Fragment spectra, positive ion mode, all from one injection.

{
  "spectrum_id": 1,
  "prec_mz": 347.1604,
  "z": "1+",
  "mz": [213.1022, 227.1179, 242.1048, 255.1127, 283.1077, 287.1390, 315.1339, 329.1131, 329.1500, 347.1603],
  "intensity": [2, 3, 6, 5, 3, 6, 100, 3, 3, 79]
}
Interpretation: [M+H]+ of C18H22N2O5; a weak lead is COc1cc(-c2nc3c(n2O)C(=O)CC(C)(C)C3)cc(OC)c1OC or something close to it. Eluted at 2.8 min.
Peaks:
- 255.1127: C15H15N2O2+ (loss of C3H8O3)
- 287.1390: C16H19N2O3+ (loss of C2H4O2)
- 315.1339: C17H19N2O4+ (loss of CH4O)
- 347.1603: C18H23N2O5+ precursor

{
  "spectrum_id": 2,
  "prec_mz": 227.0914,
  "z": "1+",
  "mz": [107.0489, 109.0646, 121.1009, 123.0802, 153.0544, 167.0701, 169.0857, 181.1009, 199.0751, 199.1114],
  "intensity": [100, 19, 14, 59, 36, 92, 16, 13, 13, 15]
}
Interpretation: C11H15O5+; most likely C11H14O5 as [M+H]+. No structure assigned. Eluted at 3.8 min.
Peaks:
- 107.0489: C7H7O+
- 109.0646: C7H9O+
- 121.1009: C9H13+
- 123.0802: C8H11O+
- 153.0544: C8H9O3+ (loss of C3H6O2)
- 167.0701: C9H11O3+ (loss of C2H4O2)
- 169.0857: C9H13O3+ (loss of C2H2O2)

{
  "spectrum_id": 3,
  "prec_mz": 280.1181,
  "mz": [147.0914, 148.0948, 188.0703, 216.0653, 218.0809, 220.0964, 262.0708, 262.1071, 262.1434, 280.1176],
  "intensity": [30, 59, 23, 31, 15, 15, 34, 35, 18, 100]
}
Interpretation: Composition C14H18NO5+; not identified further. Eluted at 2.8 min.
Peaks:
- 188.0703: C11H10NO2+ (loss of C3H8O3)
- 216.0653: C12H10NO3+ (loss of C2H8O2)
- 218.0809: C12H12NO3+ (loss of C2H6O2)
- 220.0964: C12H14NO3+ (loss of C2H4O2)
- 262.1071: C14H16NO4+ (loss of H2O)
- 280.1176: C14H18NO5+ precursor

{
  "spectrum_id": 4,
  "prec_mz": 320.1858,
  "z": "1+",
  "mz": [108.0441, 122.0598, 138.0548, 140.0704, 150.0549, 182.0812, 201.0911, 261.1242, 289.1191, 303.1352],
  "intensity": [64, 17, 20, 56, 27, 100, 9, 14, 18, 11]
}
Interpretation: C18H26NO4+; most likely C18H25NO4 as [M+H]+. No structure assigned. Eluted at 3.6 min.
Peaks:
- 108.0441: C6H6NO+
- 122.0598: C7H8NO+
- 138.0548: C7H8NO2+
- 140.0704: C7H10NO2+
- 150.0549: C8H8NO2+
- 182.0812: C9H12NO3+
- 201.0911: C13H13O2+

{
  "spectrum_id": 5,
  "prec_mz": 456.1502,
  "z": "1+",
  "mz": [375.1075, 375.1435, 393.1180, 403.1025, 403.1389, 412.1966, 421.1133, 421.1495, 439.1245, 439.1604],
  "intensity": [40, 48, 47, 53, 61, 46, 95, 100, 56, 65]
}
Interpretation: Ion formula probably C20H26NO11+. Eluted at 3.8 min.

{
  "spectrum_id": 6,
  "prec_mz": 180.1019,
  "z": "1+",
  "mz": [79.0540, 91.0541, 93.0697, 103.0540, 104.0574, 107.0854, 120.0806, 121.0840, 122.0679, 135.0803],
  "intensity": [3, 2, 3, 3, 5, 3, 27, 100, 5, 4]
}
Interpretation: C10H14NO2+; most likely C10H13NO2 as [M+H]+. No structure assigned. Some main peaks are unassigned, so the spectrum may be mixed. Eluted at 2.7 min.

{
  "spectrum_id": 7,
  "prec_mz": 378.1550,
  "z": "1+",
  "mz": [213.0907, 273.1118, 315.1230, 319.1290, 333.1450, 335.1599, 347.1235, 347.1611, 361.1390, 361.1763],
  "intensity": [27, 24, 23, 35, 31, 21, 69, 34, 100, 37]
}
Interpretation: Ion formula probably C19H24NO7+. Eluted at 3.3 min.
Peaks:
- 213.0907: C14H13O2+
- 273.1118: C16H17O4+
- 315.1230: C18H19O5+ (loss of CH5NO2)

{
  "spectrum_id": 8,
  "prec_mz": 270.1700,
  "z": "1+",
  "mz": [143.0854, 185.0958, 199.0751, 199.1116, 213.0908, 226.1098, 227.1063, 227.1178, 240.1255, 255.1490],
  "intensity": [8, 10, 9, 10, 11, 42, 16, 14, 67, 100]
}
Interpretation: No annotation. Eluted at 2.8 min.

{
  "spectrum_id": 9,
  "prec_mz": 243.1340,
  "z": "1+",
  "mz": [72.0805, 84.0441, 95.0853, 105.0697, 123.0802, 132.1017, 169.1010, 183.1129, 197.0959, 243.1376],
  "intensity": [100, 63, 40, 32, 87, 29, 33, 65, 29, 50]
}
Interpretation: Losses from the precursor: C2H4O2 to 183.1129. Candidate ion formulas, none certain: C11H19N2O4+, score 0.81. If right, neutral C11H18N2O4, [M+H]+. Assuming C11H19N2O4+: fragment formulas: 183.1129 C9H15N2O2+, 132.1017 C6H14NO2+, 123.0802 C8H11O+, 105.0697 C8H9+, 95.0853 C7H11+, 84.0441 C4H6NO+, 72.0805 C4H10N+. Eluted at 3.6 min.

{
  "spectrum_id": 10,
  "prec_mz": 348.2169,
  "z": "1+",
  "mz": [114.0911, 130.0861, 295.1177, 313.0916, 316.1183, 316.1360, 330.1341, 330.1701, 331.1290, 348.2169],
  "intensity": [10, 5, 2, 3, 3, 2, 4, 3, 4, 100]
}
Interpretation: Ion formula probably C20H30NO4+. Eluted at 3.5 min.
Peaks:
- 114.0911: C6H12NO+
- 130.0861: C6H12NO2+
- 348.2169: C20H30NO4+ precursor

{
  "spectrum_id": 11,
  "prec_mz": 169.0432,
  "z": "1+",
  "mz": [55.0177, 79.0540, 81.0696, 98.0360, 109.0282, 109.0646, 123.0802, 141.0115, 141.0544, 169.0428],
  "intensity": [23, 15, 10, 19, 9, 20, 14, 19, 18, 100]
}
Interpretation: Losses from the precursor: C2H4 to 141.0115. By mass alone: 109.0646 C7H9O+, 81.0696 C6H9+, 79.0540 C6H7+, 55.0177 C3H3O+. Candidate ion formulas, none certain: C7H9N2OS+, score 0.14. Eluted at 3.0 min.

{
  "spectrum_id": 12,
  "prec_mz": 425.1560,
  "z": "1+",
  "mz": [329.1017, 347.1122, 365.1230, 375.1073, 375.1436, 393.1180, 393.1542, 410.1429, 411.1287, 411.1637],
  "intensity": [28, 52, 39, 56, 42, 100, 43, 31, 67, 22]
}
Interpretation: Unknown. Eluted at 3.2 min.

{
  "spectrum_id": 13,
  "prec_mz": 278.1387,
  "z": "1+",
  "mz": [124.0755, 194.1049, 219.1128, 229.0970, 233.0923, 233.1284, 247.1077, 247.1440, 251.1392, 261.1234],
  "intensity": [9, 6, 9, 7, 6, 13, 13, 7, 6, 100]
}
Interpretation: Ion formula probably C15H20NO4+. The call may need more than this one scan. Some main peaks are unassigned, so the spectrum may be mixed. Eluted at 3.3 min.

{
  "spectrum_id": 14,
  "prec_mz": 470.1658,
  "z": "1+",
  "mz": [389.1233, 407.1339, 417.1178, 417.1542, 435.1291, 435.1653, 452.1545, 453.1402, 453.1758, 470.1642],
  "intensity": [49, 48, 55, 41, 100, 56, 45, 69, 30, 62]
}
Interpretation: Ion formula probably C21H28NO11+. Eluted at 3.7 min.
Peaks:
- 389.1233: C20H21O8+ (loss of CH7NO3)
- 407.1339: C20H23O9+ (loss of CH5NO2)
- 417.1178: C21H21O9+ (loss of 2 H2O + NH3)
- 435.1291: C21H23O10+ (loss of H2O + NH3)
- 452.1545: C21H26NO10+ (loss of H2O)
- 470.1642: C21H28NO11+ precursor

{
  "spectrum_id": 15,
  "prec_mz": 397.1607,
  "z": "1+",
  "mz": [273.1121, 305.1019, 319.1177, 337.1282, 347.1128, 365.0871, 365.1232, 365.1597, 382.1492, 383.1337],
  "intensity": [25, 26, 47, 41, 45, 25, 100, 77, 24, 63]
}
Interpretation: Ion formula probably C18H25N2O8+. This ion alone may not settle the call. Eluted at 3.6 min.

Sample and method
Instrument: Orbitrap Fusion Lumos
Preparation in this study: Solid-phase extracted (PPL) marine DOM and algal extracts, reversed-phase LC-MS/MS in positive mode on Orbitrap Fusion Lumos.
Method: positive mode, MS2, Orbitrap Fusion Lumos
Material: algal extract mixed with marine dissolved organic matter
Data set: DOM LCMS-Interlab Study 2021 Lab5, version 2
